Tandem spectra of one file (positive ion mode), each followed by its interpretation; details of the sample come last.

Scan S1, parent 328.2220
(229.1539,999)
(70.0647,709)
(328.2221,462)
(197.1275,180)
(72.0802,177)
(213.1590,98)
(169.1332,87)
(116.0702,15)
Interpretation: Tentatively Diprotin B, CC(C)CC(NC(=O)C1CCCN1C(=O)C(N)C(C)C)C(=O)O or a related isomer (C16H29N3O4, [M+H]+). Class: Carboxylic acids and derivatives. Elutes at 2.7 min.
Ranked candidates for C16H29N3O4 [M+H]+: Diprotin B, CC(C)CC(NC(=O)C1CCCN1C(=O)C(N)C(C)C)C(=O)O (30%) | CCC(C)C(NC(=O)C1CCCN1C(=O)C(N)C(C)C)C(=O)O (11%) | something else (59%)
Fragment ions: 70.0647 = C4H8N+ | 72.0802 = C4H10N+ | 169.1332 = C9H17N2O+ loss of C7H13NO3 | 197.1275 = C10H17N2O2+ loss of C6H13NO2 | 213.1590 = C11H21N2O2+ loss of C5H9NO2 | 229.1539 = C11H21N2O3+ loss of C5H9NO | 328.2221 = C16H30N3O4+ (precursor)

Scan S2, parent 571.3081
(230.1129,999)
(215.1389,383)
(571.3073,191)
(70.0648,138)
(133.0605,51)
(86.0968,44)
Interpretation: Ion formula probably C25H43N6O9+. Elutes at 2.7 min.
Fragment ions: 70.0648 = C4H8N+ | 86.0968 = C5H12N+ | 133.0605 = C4H9N2O3+ | 215.1389 = C10H19N2O3+ | 230.1129 = C9H16N3O4+ | 571.3073 = C25H43N6O9+ (precursor)

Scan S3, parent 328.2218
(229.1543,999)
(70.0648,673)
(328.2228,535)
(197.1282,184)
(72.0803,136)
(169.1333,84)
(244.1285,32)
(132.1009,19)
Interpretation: Tentatively Diprotin B, CC(C)CC(NC(=O)C1CCCN1C(=O)C(N)C(C)C)C(=O)O or a related isomer (C16H29N3O4, [M+H]+). Class: Carboxylic acids and derivatives. Elutes at 2.8 min.
Ranked candidates for C16H29N3O4 [M+H]+: Diprotin B, CC(C)CC(NC(=O)C1CCCN1C(=O)C(N)C(C)C)C(=O)O (30%) | CCC(C)C(NC(=O)C1CCCN1C(=O)C(N)C(C)C)C(=O)O (11%) | something else (59%)
Fragment ions: 70.0648 = C4H8N+ | 72.0803 = C4H10N+ | 169.1333 = C9H17N2O+ loss of C7H13NO3 | 197.1282 = C10H17N2O2+ loss of C6H13NO2 | 229.1543 = C11H21N2O3+ loss of C5H9NO | 328.2228 = C16H30N3O4+ (precursor)

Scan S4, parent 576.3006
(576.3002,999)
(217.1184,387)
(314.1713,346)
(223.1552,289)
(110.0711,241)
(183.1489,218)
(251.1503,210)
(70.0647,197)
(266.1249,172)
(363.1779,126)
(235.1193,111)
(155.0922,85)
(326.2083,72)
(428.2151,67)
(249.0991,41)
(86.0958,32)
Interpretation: Low-mass fragments fit 155.0922 C6H11N4O+, 110.0711 C5H8N3+, 86.0958 C5H12N+, 70.0647 C4H8N+. Elutes at 2.9 min.

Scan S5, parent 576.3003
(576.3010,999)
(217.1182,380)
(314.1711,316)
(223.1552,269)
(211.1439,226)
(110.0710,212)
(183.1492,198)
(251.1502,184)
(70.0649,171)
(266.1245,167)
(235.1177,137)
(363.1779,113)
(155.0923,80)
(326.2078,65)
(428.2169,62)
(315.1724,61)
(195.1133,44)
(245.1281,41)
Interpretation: Low-mass fragments fit 155.0923 C6H11N4O+, 110.0710 C5H8N3+, 70.0649 C4H8N+. Elutes at 2.9 min.

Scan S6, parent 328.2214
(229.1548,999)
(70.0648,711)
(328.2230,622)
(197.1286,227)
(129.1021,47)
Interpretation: Tentatively Diprotin B, CC(C)CC(NC(=O)C1CCCN1C(=O)C(N)C(C)C)C(=O)O or a related isomer (C16H29N3O4, [M+H]+). Class: Carboxylic acids and derivatives. Elutes at 3.0 min.
Ranked candidates for C16H29N3O4 [M+H]+: Diprotin B, CC(C)CC(NC(=O)C1CCCN1C(=O)C(N)C(C)C)C(=O)O (30%) | CCC(C)C(NC(=O)C1CCCN1C(=O)C(N)C(C)C)C(=O)O (11%) | something else (59%)
Fragment ions: 70.0648 = C4H8N+ | 129.1021 = C6H13N2O+ loss of C10H17NO3 | 197.1286 = C10H17N2O2+ loss of C6H13NO2 | 229.1548 = C11H21N2O3+ loss of C5H9NO | 328.2230 = C16H30N3O4+ (precursor)

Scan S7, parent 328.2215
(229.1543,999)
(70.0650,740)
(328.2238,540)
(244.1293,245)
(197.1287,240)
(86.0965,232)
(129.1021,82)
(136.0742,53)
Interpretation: Tentatively Diprotin B, CC(C)CC(NC(=O)C1CCCN1C(=O)C(N)C(C)C)C(=O)O or a related isomer (C16H29N3O4, [M+H]+). Class: Carboxylic acids and derivatives. Elutes at 3.0 min.
Ranked candidates for C16H29N3O4 [M+H]+: Diprotin B, CC(C)CC(NC(=O)C1CCCN1C(=O)C(N)C(C)C)C(=O)O (30%) | CCC(C)C(NC(=O)C1CCCN1C(=O)C(N)C(C)C)C(=O)O (11%) | something else (59%)
Fragment ions: 70.0650 = C4H8N+ | 86.0965 = C5H12N+ | 129.1021 = C6H13N2O+ loss of C10H17NO3 | 197.1287 = C10H17N2O2+ loss of C6H13NO2 | 229.1543 = C11H21N2O3+ loss of C5H9NO | 244.1293 = C10H18N3O4+ loss of C6H12 | 328.2238 = C16H30N3O4+ (precursor)

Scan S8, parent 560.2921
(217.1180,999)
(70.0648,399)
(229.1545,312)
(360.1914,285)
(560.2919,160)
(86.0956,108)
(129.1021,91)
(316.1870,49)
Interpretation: Ion formula probably C24H42N5O10+. Elutes at 3.0 min.
Fragment ions: 70.0648 = C4H8N+ | 86.0956 = C5H12N+ | 129.1021 = C6H13N2O+ | 217.1180 = C9H17N2O4+ | 229.1545 = C11H21N2O3+ | 316.1870 = C14H26N3O5+ | 360.1914 = C21H28O5+• | 560.2919 = C24H42N5O10+ (precursor)

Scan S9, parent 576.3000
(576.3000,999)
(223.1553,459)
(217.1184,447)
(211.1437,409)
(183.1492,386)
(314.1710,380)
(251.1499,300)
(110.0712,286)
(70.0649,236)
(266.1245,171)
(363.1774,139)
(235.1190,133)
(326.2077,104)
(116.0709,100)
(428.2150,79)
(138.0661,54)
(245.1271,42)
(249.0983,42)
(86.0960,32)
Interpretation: Low-mass fragments fit 138.0661 C6H8N3O+, 116.0709 C5H10NO2+, 110.0712 C5H8N3+, 86.0960 C5H12N+, 70.0649 C4H8N+. Elutes at 3.1 min.

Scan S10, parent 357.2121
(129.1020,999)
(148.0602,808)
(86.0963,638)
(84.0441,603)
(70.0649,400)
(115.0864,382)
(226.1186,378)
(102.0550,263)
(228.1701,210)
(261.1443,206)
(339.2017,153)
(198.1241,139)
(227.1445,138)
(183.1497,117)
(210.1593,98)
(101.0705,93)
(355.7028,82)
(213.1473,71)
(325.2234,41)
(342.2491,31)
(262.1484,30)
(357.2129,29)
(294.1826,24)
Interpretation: Likely formula C16H28N4O5 ([M+H]+, ion C16H29N4O5+). Elutes at 3.1 min.
Fragment ions: 70.0649 = C4H8N+ | 84.0441 = C4H6NO+ | 86.0963 = C5H12N+ | 101.0705 = C4H9N2O+ | 102.0550 = C4H8NO2+ | 115.0864 = C5H11N2O+ | 129.1020 = C6H13N2O+ | 148.0602 = C5H10NO4+ | 198.1241 = C9H16N3O2+ loss of C7H13NO3 | 210.1593 = C11H20N3O+ loss of C5H9NO4 | 213.1473 = C12H21O3+ loss of C4H8N4O2 | 226.1186 = C10H16N3O3+ loss of C6H13NO2 | 228.1701 = C11H22N3O2+ loss of C5H7NO3 | 261.1443 = C11H21N2O5+ loss of C5H8N2 | 339.2017 = C16H27N4O4+ loss of H2O | 357.2129 = C16H29N4O5+ (precursor)

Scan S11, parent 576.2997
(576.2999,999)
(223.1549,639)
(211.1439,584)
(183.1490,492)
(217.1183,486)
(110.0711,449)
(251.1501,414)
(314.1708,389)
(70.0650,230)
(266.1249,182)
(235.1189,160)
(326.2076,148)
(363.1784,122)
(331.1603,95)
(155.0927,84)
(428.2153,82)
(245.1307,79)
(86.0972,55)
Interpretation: Low-mass fragments fit 155.0927 C6H11N4O+, 110.0711 C5H8N3+, 70.0650 C4H8N+. Elutes at 3.1 min.

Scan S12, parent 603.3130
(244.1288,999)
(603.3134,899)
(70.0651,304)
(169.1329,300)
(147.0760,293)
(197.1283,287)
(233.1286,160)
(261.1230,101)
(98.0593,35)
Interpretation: Likely CC(C)C(N)C(=O)N1CCCC1C(=O)NC(Cc1ccc(O)cc1)C(=O)N1CCCC1C(=O)NC(CCC(N)=O)C(=O)O or a close isomer (C29H42N6O8, [M+H]+). Class: Polypeptides. Elutes at 3.1 min.
Ranked candidates for C29H42N6O8 [M+H]+: CC(C)C(N)C(=O)N1CCCC1C(=O)NC(Cc1ccc(O)cc1)C(=O)N1CCCC1C(=O)NC(CCC(N)=O)C(=O)O (78%) | something else (22%)
Fragment ions: 70.0651 = C4H8N+ | 147.0760 = C5H11N2O3+ | 169.1329 = C9H17N2O+ | 197.1283 = C10H17N2O2+ | 233.1286 = C13H17N2O2+ | 244.1288 = C10H18N3O4+ | 261.1230 = C14H17N2O3+ | 603.3134 = C29H43N6O8+ (precursor)

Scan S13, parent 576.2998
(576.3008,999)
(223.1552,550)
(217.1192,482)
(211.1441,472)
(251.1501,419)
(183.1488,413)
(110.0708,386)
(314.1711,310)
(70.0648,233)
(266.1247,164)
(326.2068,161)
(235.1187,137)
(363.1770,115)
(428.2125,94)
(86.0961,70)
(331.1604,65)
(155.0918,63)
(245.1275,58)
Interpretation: Low-mass fragments fit 155.0918 C6H11N4O+, 110.0708 C5H8N3+, 86.0961 C5H12N+, 70.0648 C4H8N+. Elutes at 3.2 min.

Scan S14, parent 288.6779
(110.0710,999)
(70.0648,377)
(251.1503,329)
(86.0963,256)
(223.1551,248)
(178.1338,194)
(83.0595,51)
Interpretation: Low-mass fragments fit 86.0963 C5H12N+, 70.0648 C4H8N+. Elutes at 3.2 min.

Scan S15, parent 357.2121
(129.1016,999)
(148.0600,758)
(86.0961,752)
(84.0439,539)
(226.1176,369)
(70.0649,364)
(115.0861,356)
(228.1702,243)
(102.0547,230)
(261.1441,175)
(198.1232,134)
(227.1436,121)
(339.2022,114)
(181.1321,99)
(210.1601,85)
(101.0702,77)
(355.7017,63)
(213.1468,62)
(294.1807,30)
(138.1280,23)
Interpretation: Likely formula C16H28N4O5 ([M+H]+, ion C16H29N4O5+). Elutes at 3.2 min.
Fragment ions: 70.0649 = C4H8N+ | 84.0439 = C4H6NO+ | 86.0961 = C5H12N+ | 101.0702 = C4H9N2O+ | 102.0547 = C4H8NO2+ | 115.0861 = C5H11N2O+ | 129.1016 = C6H13N2O+ | 148.0600 = C5H10NO4+ | 198.1232 = C9H16N3O2+ loss of C7H13NO3 | 210.1601 = C11H20N3O+ loss of C5H9NO4 | 226.1176 = C10H16N3O3+ loss of C6H13NO2 | 228.1702 = C11H22N3O2+ loss of C5H7NO3 | 261.1441 = C11H21N2O5+ loss of C5H8N2 | 339.2022 = C16H27N4O4+ loss of H2O

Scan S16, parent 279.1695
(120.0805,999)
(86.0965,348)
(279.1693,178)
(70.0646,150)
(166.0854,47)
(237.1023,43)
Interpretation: Tentatively H-Phe-Leu-OH, CC(C)CC(NC(=O)C(N)Cc1ccccc1)C(=O)O or a related isomer (C15H22N2O3, [M+H]+). Class: Carboxylic acids and derivatives. Elutes at 3.2 min.
Fragment ions: 70.0646 = C4H8N+ | 86.0965 = C5H12N+ loss of C10H11NO3 | 120.0805 = C8H10N+ loss of C7H13NO3 | 166.0854 = C9H12NO2+ loss of C6H11NO | 279.1693 = C15H23N2O3+ (precursor)

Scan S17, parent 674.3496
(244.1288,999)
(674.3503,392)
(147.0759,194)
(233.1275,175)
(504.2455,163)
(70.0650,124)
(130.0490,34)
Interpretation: Tentatively CC(N)C(=O)NC(C(=O)N1CCCC1C(=O)NC(Cc1ccc(O)cc1)C(=O)N1CCCC1C(=O)NC(CCC(N)=O)C(=O)O)C(C)C or a related isomer (C32H47N7O9, [M+H]+). Elutes at 3.2 min.
Ranked candidates for C32H47N7O9 [M+H]+: CC(N)C(=O)NC(C(=O)N1CCCC1C(=O)NC(Cc1ccc(O)cc1)C(=O)N1CCCC1C(=O)NC(CCC(N)=O)C(=O)O)C(C)C (50%) | something else (50%)
Fragment ions: 70.0650 = C4H8N+ | 147.0759 = C5H11N2O3+ | 233.1275 = C13H17N2O2+ | 244.1288 = C10H18N3O4+ | 504.2455 = C24H34N5O7+ loss of C8H14N2O2 | 674.3503 = C32H48N7O9+ (precursor)

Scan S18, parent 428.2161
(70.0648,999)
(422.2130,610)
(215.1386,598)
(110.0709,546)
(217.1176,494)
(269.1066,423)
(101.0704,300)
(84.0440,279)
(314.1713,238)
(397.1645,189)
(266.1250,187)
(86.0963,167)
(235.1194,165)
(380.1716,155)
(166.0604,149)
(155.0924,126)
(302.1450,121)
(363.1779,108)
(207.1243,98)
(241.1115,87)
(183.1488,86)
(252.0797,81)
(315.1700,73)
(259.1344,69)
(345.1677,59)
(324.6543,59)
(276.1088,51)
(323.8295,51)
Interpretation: Low-mass fragments fit 155.0924 C6H11N4O+, 110.0709 C5H8N3+, 101.0704 C4H9N2O+, 86.0963 C5H12N+, 84.0440 C4H6NO+, 70.0648 C4H8N+. Elutes at 3.4 min.

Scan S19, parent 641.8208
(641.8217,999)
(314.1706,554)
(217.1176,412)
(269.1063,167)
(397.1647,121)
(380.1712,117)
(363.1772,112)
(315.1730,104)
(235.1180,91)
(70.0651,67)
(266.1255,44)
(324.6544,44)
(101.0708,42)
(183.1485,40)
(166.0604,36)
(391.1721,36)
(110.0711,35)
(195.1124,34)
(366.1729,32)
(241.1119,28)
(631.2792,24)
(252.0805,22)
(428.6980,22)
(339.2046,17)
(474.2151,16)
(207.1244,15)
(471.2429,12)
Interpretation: Low-mass fragments fit 110.0711 C5H8N3+, 101.0708 C4H9N2O+, 70.0651 C4H8N+. Elutes at 3.4 min.

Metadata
Instrument: impact II
Sample metadata: time: 48 h; extract: solid-phase extraction; treatment: untreated control; medium: LB; run type: medium control
Title: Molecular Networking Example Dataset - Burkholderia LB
Tags: Burkholderia, ornibactin
Repository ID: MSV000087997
